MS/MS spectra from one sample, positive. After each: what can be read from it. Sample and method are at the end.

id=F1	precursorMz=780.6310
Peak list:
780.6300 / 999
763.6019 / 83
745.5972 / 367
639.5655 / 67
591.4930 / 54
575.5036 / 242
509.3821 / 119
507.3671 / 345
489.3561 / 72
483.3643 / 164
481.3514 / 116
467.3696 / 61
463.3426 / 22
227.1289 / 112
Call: Precursor loses H2O + NH3 to 745.5972. Ion formula probably C46H86NO8+. Elutes at 426 s.

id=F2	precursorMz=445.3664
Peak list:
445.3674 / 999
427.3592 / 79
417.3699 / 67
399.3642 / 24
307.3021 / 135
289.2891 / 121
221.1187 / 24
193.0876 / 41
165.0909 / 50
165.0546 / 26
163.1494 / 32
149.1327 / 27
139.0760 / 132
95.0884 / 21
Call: Precursor loses H2O to 427.3592, CH2O2 to 399.3642. Ion formula C29H49O3+; adduct and structure open. Elutes at 412 s.

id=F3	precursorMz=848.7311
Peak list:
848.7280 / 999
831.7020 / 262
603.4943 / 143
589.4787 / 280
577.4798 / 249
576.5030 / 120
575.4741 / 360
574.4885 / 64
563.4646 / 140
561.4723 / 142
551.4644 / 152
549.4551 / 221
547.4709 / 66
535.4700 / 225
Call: Ion formula probably C52H98NO7+. Elutes at 539 s.

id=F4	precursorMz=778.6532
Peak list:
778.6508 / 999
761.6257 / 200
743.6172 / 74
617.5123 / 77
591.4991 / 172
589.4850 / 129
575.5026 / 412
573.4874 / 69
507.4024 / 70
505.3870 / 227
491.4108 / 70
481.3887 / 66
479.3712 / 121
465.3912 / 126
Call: Ion formula probably C47H88NO7+. Elutes at 482 s.

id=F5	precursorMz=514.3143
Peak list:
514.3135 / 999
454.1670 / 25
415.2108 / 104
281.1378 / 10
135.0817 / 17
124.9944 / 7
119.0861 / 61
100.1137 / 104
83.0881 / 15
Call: Fragments with one fitting formula: 135.0817 C9H11O+, 119.0861 C9H11+. Elutes at 36 s.

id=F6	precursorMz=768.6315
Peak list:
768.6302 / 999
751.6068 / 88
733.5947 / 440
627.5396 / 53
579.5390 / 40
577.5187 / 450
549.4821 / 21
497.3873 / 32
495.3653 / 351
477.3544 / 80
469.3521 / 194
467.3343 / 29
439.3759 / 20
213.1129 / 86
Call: Precursor loses NH3 to 751.6068. Ion formula probably C45H86NO8+. Elutes at 444 s.

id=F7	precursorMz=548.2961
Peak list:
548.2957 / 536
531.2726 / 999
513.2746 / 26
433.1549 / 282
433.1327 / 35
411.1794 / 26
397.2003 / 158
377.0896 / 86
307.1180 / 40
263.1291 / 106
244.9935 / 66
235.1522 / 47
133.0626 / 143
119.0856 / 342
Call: Precursor loses NH3 to 531.2726. Fragments with one fitting formula: 119.0856 C9H11+. Elutes at 145 s.

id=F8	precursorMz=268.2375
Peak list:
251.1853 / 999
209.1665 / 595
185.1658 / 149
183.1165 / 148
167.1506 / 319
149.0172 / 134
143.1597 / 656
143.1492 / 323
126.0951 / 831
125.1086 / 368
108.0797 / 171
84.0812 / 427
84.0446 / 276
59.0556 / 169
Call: Precursor loses C3H9N to 209.1665. Fragments with one fitting formula: 84.0812 C5H10N+, 84.0446 C4H6NO+. Commonly read as 84.0812 (lysine or pipecolate immonium), 84.0446 (glutamate or glutamine fragment), though other structures fit. Elutes at 187 s.

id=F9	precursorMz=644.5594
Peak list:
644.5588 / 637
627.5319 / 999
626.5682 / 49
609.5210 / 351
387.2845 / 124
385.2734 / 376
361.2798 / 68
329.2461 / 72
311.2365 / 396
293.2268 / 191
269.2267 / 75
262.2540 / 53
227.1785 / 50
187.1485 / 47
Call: Ion formula probably C41H74NO4+. Elutes at 469 s.

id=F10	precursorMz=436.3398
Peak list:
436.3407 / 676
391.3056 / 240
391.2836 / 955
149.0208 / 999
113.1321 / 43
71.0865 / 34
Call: Precursor loses C2H7N to 391.2836. Ion formula probably C26H46NO4+. Elutes at 195 s.

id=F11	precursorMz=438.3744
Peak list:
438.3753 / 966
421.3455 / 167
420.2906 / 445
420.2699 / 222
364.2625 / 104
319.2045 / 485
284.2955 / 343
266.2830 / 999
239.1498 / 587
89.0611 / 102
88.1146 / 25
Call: Ion formula probably C23H52NO6+. This scan alone may not settle the call. Elutes at 115 s.

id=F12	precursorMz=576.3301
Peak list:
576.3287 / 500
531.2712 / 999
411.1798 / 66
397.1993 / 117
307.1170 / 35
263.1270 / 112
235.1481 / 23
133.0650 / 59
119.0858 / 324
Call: Fragments with one fitting formula: 119.0858 C9H11+. Candidate ion formulas, none certain: C35H46NO6+, score 0.36; C28H51NO9P+, score 0.12. Elutes at 164 s.

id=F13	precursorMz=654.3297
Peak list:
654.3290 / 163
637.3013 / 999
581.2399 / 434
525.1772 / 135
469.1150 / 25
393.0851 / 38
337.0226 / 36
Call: Ion formula probably C33H54NO8P2+. Elutes at 149 s.

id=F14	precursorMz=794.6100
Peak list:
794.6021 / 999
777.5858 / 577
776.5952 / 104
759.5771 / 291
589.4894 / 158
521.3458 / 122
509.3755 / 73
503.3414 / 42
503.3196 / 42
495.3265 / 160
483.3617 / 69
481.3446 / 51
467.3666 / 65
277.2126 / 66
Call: Precursor loses NH3 to 777.5858, H2O + NH3 to 759.5771. Elutes at 332 s.

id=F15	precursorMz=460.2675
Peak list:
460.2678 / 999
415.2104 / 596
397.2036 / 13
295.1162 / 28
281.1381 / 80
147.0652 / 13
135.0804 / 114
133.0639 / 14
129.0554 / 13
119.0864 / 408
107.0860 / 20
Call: Ion formula probably C26H38NO6+. Elutes at 34 s.

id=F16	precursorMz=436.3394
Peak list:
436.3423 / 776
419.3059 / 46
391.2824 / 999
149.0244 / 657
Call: Precursor loses C2H7N to 391.2824. Ion formula probably C26H46NO4+. Elutes at 308 s.

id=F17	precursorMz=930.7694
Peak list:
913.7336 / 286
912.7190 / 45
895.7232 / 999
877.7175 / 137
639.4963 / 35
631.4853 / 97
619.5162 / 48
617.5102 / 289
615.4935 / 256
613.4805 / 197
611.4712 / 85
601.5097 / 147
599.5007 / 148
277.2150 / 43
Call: Ion formula C57H104NO8+; adduct and structure open. Elutes at 483 s.

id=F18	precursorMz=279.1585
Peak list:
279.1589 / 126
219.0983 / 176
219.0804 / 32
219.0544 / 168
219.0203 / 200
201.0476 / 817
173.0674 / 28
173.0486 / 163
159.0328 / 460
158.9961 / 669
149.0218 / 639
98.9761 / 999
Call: Ion formula probably C16H23O4+. Possibly formed in the source. Much of the strong signal is not assigned to this ion. Elutes at 203 s.

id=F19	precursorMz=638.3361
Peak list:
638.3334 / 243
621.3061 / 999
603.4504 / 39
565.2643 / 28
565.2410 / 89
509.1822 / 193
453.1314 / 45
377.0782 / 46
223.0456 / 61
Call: Candidate ion formulas, none certain: C35H48N3O8+, score 0.10. Elutes at 270 s.

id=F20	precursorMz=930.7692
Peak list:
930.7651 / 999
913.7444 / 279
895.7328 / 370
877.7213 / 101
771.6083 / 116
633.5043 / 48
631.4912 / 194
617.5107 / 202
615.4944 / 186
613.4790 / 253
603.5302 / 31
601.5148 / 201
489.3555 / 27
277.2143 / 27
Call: Unknown. Elutes at 506 s.

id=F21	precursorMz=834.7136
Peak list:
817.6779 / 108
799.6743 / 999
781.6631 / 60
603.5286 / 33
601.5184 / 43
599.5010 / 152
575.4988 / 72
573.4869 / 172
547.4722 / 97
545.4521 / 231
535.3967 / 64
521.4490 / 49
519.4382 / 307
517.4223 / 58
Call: Ion formula probably C51H96NO7+. Elutes at 495 s.

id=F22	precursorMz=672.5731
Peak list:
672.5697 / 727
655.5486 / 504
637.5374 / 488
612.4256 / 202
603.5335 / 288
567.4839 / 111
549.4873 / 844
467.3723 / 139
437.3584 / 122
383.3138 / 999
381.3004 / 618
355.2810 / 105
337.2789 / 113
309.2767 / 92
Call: Precursor loses NH3 to 655.5486, H2O + NH3 to 637.5374. Elutes at 398 s.

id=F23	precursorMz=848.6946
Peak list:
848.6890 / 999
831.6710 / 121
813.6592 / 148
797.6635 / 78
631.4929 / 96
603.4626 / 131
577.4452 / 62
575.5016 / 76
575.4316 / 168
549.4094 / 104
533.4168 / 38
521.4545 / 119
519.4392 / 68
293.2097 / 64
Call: Precursor loses NH3 to 831.6710. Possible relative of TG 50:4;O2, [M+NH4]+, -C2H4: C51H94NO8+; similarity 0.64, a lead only. Elutes at 480 s.

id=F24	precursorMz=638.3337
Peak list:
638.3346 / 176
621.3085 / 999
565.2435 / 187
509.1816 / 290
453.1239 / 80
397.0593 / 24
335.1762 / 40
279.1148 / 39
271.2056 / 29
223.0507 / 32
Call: Precursor loses NH3 to 621.3085. Ion formula probably C33H54NO7P2+. Elutes at 299 s.
Possible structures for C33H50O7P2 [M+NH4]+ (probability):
- 0.39 CC(C)(C)c1ccc(OP2OCC3(CO2)COP(=O)(Oc2ccc(C(C)(C)C)cc2C(C)(C)C)OC3)c(C(C)(C)C)c1
- 0.61 other

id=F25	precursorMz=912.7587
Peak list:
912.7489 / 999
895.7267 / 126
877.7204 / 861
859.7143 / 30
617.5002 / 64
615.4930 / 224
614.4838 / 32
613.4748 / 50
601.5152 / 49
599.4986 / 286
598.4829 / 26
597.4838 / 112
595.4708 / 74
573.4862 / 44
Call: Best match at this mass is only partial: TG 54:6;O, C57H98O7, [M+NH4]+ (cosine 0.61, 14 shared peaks). Elutes at 527 s.

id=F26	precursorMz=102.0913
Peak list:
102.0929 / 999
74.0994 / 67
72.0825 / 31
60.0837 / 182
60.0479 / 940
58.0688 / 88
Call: Ion formula probably C5H12NO+. Elutes at 86 s.

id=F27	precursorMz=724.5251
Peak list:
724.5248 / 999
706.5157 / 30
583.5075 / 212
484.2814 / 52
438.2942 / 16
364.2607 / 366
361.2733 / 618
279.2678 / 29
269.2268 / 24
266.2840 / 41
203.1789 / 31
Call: Precursor loses C2H8NO4P to 583.5075. Tentatively the lipid PE O-36:5 (C41H74NO7P, [M+H]+). Elutes at 391 s.

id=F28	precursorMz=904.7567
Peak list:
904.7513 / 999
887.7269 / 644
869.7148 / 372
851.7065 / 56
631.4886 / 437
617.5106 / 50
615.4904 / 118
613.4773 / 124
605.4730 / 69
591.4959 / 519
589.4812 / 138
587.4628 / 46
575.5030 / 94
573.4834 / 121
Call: Unknown. Elutes at 491 s.

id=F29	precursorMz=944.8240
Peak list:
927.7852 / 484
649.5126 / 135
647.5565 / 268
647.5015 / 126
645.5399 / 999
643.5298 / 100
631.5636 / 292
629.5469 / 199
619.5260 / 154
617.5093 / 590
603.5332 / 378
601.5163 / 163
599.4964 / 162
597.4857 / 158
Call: Ion formula C59H110NO7+; adduct and structure open. Elutes at 583 s.

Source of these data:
Organism or sample type: Homo sapiens
This injection: method: positive ion mode; material: white adipose tissue; treatment: vehicle control (untreated)
Project: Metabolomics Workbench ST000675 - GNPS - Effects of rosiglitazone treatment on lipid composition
